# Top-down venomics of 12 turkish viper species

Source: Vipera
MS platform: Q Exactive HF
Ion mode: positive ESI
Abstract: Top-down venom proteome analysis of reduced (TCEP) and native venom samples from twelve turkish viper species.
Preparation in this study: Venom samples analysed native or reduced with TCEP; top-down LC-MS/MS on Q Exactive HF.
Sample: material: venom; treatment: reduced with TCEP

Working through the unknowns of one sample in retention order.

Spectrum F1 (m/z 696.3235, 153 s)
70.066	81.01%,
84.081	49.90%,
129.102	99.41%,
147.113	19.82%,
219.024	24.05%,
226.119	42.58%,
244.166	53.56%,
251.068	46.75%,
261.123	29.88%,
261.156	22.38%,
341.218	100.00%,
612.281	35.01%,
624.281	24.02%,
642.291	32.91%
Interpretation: By mass alone: 147.113 C6H15N2O2+, 129.102 C6H13N2O+, 84.081 C5H10N+, 70.066 C4H8N+. Possible markers: 84.081 (lysine or pipecolate immonium), 70.066 (proline immonium).

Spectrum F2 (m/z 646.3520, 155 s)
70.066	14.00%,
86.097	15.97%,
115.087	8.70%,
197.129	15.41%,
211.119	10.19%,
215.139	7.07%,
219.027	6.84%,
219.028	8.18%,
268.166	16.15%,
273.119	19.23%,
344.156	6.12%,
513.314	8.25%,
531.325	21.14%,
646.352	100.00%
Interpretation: Tentative formulas, best first: C35H45FN7O4+ (100% of fragment height); C26H48N9O10+ (100% of fragment height); C34H52N3O7S+ (97% of fragment height). The first would be C35H44FN7O4 as [M+H]+. Assuming C35H45FN7O4+: fragments: 344.156 C22H19FN3+, 268.166 C13H22N3O3+, 215.139 C10H19N2O3+, 211.119 C9H15N4O2+, 197.129 C10H17N2O2+, 115.087 C5H11N2O+, 86.097 C5H12N+, 70.066 C4H8N+.

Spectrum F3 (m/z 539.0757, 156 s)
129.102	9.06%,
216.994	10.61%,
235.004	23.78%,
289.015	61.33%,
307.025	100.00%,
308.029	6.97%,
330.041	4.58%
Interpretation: By mass alone: 129.102 C6H13N2O+. Tentative formulas, best first: C19H20N2NaO15+ (93% of fragment height).

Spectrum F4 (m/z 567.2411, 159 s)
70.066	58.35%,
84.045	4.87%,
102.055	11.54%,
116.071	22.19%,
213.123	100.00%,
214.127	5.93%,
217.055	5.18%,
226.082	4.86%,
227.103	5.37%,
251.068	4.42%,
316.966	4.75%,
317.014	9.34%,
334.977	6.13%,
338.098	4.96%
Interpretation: Best ion formula, uncertain: C24H35N6O10+. Confidence 0.51.
Peaks:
m/z 70.066 C4H8N+
m/z 84.045 C4H6NO+
m/z 102.055 C4H8NO2+
m/z 116.071 C5H10NO2+
m/z 213.123 C10H17N2O3+
m/z 226.082 C9H12N3O4+
m/z 227.103 C10H15N2O4+

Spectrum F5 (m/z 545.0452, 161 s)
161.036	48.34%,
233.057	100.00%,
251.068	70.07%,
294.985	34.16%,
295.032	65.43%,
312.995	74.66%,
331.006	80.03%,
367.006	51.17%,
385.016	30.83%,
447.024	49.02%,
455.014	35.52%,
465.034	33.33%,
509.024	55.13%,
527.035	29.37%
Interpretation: Losses from the precursor: H2O to 527.035, 2 H2O to 509.024.

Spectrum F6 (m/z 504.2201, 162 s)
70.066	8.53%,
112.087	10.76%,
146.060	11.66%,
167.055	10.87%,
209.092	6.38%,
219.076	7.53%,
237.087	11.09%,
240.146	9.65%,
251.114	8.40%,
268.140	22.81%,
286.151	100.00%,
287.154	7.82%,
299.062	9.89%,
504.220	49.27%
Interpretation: By mass alone: 112.087 C5H10N3+, 70.066 C4H8N+. Tentative formulas, best first: C22H30N7O7+ (96% of fragment height).

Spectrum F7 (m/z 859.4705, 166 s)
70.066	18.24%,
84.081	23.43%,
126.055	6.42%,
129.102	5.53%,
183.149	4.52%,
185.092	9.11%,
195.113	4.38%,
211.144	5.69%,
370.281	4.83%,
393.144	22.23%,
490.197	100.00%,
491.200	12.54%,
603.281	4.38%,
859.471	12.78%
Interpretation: Best ion formula, uncertain: C37H67N10O11S+. Confidence 0.50.
Peaks:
m/z 70.066 C4H8N+
m/z 84.081 C5H10N+
m/z 126.055 C6H8NO2+
m/z 129.102 C6H13N2O+
m/z 183.149 C10H19N2O+
m/z 185.092 C8H13N2O3+
m/z 195.113 C10H15N2O2+
m/z 211.144 C11H19N2O2+
m/z 859.471 C37H67N10O11S+ precursor

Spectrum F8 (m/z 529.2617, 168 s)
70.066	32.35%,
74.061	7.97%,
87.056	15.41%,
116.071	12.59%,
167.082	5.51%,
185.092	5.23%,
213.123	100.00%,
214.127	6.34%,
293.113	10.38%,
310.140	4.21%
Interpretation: By mass alone: 116.071 C5H10NO2+, 87.056 C3H7N2O+, 74.061 C3H8NO+, 70.066 C4H8N+. Possible markers: 70.066 (proline immonium).

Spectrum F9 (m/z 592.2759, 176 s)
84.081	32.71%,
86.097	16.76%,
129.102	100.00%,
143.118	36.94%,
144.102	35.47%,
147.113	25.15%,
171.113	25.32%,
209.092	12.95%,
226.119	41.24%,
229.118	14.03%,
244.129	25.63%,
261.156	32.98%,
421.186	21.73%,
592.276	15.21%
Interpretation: By mass alone: 147.113 C6H15N2O2+, 129.102 C6H13N2O+, 86.097 C5H12N+, 84.081 C5H10N+. Possible markers: 86.097 (leucine or isoleucine immonium), 84.081 (lysine or pipecolate immonium). Tentative formulas, best first: C31H38N5O7+ (96% of fragment height).

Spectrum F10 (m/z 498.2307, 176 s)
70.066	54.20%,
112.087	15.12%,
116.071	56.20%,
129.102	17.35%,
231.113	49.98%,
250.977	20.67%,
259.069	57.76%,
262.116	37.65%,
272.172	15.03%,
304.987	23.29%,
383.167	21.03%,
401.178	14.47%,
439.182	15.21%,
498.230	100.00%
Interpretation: Likely formula C20H31N7O8 ([M+H]+, ion C20H32N7O8+). Confidence 0.80.
Peaks:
m/z 70.066 C4H8N+
m/z 112.087 C5H10N3+
m/z 116.071 C5H10NO2+
m/z 129.102 C6H13N2O+
m/z 231.113 C13H15N2O2+
m/z 259.069 C8H11N4O6+
m/z 262.116 C8H16N5O5+
m/z 272.172 C11H22N5O3+
m/z 383.167 C15H23N6O6+
m/z 401.178 C15H25N6O7+ loss of C5H7NO
m/z 498.230 C20H32N7O8+ precursor

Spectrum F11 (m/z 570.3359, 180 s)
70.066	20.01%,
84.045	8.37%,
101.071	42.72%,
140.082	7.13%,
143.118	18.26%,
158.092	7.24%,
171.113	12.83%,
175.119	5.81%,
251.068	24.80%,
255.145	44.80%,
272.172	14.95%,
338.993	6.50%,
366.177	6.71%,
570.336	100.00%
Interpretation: By mass alone: 158.092 C6H12N3O2+, 140.082 C6H10N3O+, 101.071 C4H9N2O+, 84.045 C4H6NO+, 70.066 C4H8N+. Possible markers: 84.045 (glutamate or glutamine fragment), 70.066 (proline immonium).

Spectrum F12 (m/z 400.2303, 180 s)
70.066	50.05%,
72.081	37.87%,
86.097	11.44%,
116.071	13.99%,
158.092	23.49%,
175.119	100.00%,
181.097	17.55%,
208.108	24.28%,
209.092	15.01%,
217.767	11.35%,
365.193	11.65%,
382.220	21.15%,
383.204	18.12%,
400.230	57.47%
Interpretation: Tentatively glutaminylprolylarginine, NC(=O)CCC(N)C(=O)N1CCCC1C(=O)NC(CCCN=C(N)N)C(=O)O or a related isomer (C16H29N7O5, [M+H]+). Confidence 0.62.
Peaks:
m/z 70.066 C4H8N+
m/z 72.081 C4H10N+
m/z 86.097 C5H12N+
m/z 116.071 C5H10NO2+
m/z 158.092 C6H12N3O2+
m/z 175.119 C6H15N4O2+
m/z 181.097 C9H13N2O2+
m/z 208.108 C10H14N3O2+
m/z 209.092 C10H13N2O3+
m/z 365.193 C16H25N6O4+ loss of H2O + NH3
m/z 382.220 C16H28N7O4+ loss of H2O
m/z 383.204 C16H27N6O5+ loss of NH3
m/z 400.230 C16H30N7O5+ precursor
Possible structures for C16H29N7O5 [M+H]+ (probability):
62% glutaminylprolylarginine, NC(=O)CCC(N)C(=O)N1CCCC1C(=O)NC(CCCN=C(N)N)C(=O)O
38% something else

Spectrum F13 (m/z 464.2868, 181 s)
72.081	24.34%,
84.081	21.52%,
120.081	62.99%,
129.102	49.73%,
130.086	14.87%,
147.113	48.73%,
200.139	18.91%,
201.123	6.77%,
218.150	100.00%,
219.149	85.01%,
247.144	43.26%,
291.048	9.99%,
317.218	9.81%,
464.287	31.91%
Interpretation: Likely formula C23H37N5O5 ([M+H]+, ion C23H38N5O5+). Class: Polypeptides. Confidence 0.74.
Peaks:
m/z 72.081 C4H10N+
m/z 84.081 C5H10N+
m/z 120.081 C8H10N+
m/z 129.102 C6H13N2O+
m/z 130.086 C6H12NO2+
m/z 147.113 C6H15N2O2+
m/z 200.139 C9H18N3O2+
m/z 201.123 C9H17N2O3+
m/z 218.150 C9H20N3O3+
m/z 219.149 C13H19N2O+
m/z 247.144 C14H19N2O2+
m/z 317.218 C14H29N4O4+
m/z 464.287 C23H38N5O5+ precursor

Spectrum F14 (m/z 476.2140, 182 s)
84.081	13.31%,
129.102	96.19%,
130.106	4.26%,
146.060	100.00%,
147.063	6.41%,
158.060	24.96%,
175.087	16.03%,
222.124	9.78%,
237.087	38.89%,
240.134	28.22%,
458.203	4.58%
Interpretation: Likely formula C22H29N5O7 ([M+H]+, ion C22H30N5O7+). Confidence 0.75.
Peaks:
m/z 84.081 C5H10N+
m/z 129.102 C6H13N2O+
m/z 146.060 C9H8NO+
m/z 158.060 C10H8NO+
m/z 175.087 C10H11N2O+
m/z 222.124 C11H16N3O2+
m/z 237.087 C11H13N2O4+
m/z 240.134 C11H18N3O3+
m/z 458.203 C22H28N5O6+ loss of H2O
Possible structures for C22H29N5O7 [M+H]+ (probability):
19% NCCCCC(NC(=O)C1CCC(=O)N1)C(=O)NC(CC1(O)C(=O)Nc2ccccc21)C(=O)O (in silico)
81% something else

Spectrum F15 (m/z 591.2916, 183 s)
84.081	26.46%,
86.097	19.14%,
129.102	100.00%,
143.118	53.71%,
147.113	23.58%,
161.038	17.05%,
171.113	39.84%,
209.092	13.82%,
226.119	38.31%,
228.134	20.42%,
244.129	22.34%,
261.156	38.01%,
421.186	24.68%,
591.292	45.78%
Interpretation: By mass alone: 147.113 C6H15N2O2+, 86.097 C5H12N+, 84.081 C5H10N+. Possible markers: 86.097 (leucine or isoleucine immonium), 84.081 (lysine or pipecolate immonium). Tentative formulas, best first: C31H39N6O6+ (96% of fragment height).

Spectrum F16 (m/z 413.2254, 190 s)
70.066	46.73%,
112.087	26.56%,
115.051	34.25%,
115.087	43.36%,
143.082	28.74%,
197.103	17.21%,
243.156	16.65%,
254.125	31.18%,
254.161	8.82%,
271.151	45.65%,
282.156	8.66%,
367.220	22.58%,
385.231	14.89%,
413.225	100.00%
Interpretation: Best ion formula, uncertain: C16H29N8O5+. Confidence 0.60.
Peaks:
m/z 70.066 C4H8N+
m/z 112.087 C5H10N3+
m/z 115.051 C4H7N2O2+
m/z 115.087 C5H11N2O+
m/z 143.082 C6H11N2O2+
m/z 197.103 C8H13N4O2+
m/z 243.156 C9H19N6O2+
m/z 254.125 C10H16N5O3+
m/z 254.161 C11H20N5O2+
m/z 271.151 C10H19N6O3+
m/z 282.156 C12H20N5O3+
m/z 367.220 C15H27N8O3+ loss of CH2O2
m/z 385.231 C15H29N8O4+ loss of CO
m/z 413.225 C16H29N8O5+ precursor

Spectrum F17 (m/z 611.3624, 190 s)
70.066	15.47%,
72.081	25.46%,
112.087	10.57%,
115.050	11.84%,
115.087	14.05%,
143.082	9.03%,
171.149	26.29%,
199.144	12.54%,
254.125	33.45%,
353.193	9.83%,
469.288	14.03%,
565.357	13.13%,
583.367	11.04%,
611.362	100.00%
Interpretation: Losses from the precursor: CO to 583.367, CH2O2 to 565.357. Tentative formulas, best first: C32H45F2N8O2+ (100% of fragment height). The first would be C32H44F2N8O2 as [M+H]+. Assuming C32H45F2N8O2+: assigned ions: 583.367 C31H45F2N8O+, 565.357 C31H43F2N8+, 353.193 C23H26FO2+, 199.144 C10H19N2O2+, 171.149 C9H19N2O+, 143.082 C6H11N2O2+, 115.087 C5H11N2O+, 115.050 C4H7N2O2+, 112.087 C5H10N3+, 72.081 C4H10N+, 70.066 C4H8N+.

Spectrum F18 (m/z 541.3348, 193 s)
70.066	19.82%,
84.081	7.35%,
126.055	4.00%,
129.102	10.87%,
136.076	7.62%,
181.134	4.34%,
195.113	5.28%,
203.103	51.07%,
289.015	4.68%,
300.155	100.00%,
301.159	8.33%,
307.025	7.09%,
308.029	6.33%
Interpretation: By mass alone: 84.081 C5H10N+, 70.066 C4H8N+. Possible markers: 70.066 (proline immonium).

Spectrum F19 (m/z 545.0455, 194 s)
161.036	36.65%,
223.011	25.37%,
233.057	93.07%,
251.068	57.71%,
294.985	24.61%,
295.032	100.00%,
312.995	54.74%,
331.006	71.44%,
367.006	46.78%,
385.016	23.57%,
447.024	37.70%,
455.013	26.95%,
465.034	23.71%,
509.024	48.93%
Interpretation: Not annotated.

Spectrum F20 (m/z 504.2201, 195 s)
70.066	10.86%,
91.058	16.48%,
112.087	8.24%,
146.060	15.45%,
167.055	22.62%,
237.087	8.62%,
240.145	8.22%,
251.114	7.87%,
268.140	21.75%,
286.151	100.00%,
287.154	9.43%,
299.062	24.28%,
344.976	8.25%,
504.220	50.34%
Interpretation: By mass alone: 112.087 C5H10N3+, 70.066 C4H8N+.

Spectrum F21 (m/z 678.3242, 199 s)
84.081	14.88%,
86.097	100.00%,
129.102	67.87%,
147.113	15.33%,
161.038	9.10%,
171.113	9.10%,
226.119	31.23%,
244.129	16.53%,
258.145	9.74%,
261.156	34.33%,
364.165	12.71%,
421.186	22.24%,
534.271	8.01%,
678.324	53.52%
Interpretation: By mass alone: 147.113 C6H15N2O2+, 129.102 C6H13N2O+, 86.097 C5H12N+, 84.081 C5H10N+. Possible markers: 86.097 (leucine or isoleucine immonium). Tentative formulas, best first: C34H44N7O8+ (93% of fragment height).

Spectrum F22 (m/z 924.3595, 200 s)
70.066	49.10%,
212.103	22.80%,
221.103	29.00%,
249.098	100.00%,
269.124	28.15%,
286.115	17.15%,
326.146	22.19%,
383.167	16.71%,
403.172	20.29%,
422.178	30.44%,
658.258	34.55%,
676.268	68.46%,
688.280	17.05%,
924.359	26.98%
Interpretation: By mass alone: 70.066 C4H8N+. Possible markers: 70.066 (proline immonium).

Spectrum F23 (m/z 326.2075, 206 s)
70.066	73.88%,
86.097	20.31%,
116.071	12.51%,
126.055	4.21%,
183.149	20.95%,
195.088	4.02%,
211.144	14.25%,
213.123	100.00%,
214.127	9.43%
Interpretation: Tentatively Ile-Pro-Pro, CCC(C)C(N)C(=O)N1CCCC1C(=O)N1CCCC1C(=O)O or a related isomer (C16H27N3O4, [M+H]+). Class: Polypeptides. Confidence 0.56.
Peaks:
m/z 70.066 C4H8N+
m/z 86.097 C5H12N+
m/z 116.071 C5H10NO2+
m/z 126.055 C6H8NO2+
m/z 183.149 C10H19N2O+
m/z 211.144 C11H19N2O2+
m/z 213.123 C10H17N2O3+
Possible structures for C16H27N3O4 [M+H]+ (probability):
56% Ile-Pro-Pro, CCC(C)C(N)C(=O)N1CCCC1C(=O)N1CCCC1C(=O)O
13% Leu-Pro-Pro, CC(C)CC(N)C(=O)N1CCCC1C(=O)N1CCCC1C(=O)O
31% something else

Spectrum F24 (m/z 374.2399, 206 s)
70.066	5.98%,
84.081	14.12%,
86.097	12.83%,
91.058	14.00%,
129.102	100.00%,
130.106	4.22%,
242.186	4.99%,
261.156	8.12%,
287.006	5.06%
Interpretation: Tentatively Asn-Lys-Leu, CC(C)CC(NC(=O)C(CCCCN)NC(=O)C(N)CC(N)=O)C(=O)O or a related isomer (C16H31N5O5, [M+H]+). Confidence 0.51.
Peaks:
m/z 70.066 C4H8N+
m/z 84.081 C5H10N+
m/z 86.097 C5H12N+
m/z 129.102 C6H13N2O+
m/z 242.186 C12H24N3O2+
m/z 261.156 C10H21N4O4+

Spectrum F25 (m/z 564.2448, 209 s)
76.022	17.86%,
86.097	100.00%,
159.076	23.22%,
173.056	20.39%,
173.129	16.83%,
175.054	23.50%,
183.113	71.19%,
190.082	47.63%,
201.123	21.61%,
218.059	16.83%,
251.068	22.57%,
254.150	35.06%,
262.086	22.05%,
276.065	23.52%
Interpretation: By mass alone: 173.056 C6H9N2O4+, 159.076 C6H11N2O3+, 86.097 C5H12N+. Possible markers: 86.097 (leucine or isoleucine immonium).

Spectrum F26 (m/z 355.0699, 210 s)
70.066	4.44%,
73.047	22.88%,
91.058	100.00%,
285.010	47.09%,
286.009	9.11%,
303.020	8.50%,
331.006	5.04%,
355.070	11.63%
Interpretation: Reads as siloxane background ion. Confidence 0.95.

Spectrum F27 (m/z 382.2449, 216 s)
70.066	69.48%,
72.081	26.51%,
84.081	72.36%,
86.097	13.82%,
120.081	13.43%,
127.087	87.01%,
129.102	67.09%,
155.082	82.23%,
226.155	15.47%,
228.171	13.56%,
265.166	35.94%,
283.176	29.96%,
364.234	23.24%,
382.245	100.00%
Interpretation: Tentative formulas, best first: C18H32N5O4+ (97% of fragment height). The first would be C18H31N5O4 as [M+H]+. Assuming C18H32N5O4+: peaks explained: 364.234 C18H30N5O3+, 283.176 C13H23N4O3+, 265.166 C13H21N4O2+, 228.171 C11H22N3O2+, 226.155 C11H20N3O2+, 155.082 C7H11N2O2+, 129.102 C6H13N2O+, 127.087 C6H11N2O+, 120.081 C8H10N+, 86.097 C5H12N+, 84.081 C5H10N+, 72.081 C4H10N+, 70.066 C4H8N+.

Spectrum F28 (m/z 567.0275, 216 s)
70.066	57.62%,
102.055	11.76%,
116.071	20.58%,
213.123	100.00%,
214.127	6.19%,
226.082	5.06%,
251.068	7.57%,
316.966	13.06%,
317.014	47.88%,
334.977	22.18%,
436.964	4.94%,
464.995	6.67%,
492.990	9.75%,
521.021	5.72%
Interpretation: By mass alone: 116.071 C5H10NO2+, 102.055 C4H8NO2+, 70.066 C4H8N+. Possible markers: 70.066 (proline immonium).

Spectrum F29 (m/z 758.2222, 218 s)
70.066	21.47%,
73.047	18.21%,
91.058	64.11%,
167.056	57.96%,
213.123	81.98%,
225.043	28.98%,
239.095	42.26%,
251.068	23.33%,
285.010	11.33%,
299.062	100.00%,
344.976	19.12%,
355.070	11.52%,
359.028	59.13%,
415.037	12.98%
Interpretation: Reads as siloxane background ion. Confidence 0.95.
